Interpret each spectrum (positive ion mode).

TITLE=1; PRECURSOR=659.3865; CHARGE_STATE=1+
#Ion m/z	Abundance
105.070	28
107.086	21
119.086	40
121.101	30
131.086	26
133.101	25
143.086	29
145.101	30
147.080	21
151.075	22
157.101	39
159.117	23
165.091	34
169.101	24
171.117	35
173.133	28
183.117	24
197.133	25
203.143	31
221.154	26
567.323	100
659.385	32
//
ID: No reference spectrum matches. Formula: undetermined. By mass alone: 173.133 C13H17+, 169.101 C13H13+, 157.101 C12H13+, 143.086 C11H11+, 131.086 C10H11+, 121.101 C9H13+, 119.086 C9H11+, 107.086 C8H11+, 105.070 C8H9+. tR 11.1 min.

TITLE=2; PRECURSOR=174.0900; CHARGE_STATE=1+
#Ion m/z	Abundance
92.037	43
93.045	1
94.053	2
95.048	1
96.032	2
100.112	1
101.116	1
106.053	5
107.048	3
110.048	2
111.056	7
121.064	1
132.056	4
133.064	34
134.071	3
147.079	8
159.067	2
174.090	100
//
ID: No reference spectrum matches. Formula: undetermined. Neutral losses: HCN to 147.079. By mass alone: 134.071 C7H8N3+, 132.056 C7H6N3+. tR 11.1 min.

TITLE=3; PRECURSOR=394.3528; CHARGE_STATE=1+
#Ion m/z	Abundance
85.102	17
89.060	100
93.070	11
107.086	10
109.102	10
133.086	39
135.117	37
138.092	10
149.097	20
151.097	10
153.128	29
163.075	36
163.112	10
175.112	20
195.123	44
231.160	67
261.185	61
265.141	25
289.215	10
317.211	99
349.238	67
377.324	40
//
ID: Ion formula probably C21H48NO5+. tR 11.1 min.

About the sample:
Source given for the study: environmental samples
MS platform: Q Exactive
Preparation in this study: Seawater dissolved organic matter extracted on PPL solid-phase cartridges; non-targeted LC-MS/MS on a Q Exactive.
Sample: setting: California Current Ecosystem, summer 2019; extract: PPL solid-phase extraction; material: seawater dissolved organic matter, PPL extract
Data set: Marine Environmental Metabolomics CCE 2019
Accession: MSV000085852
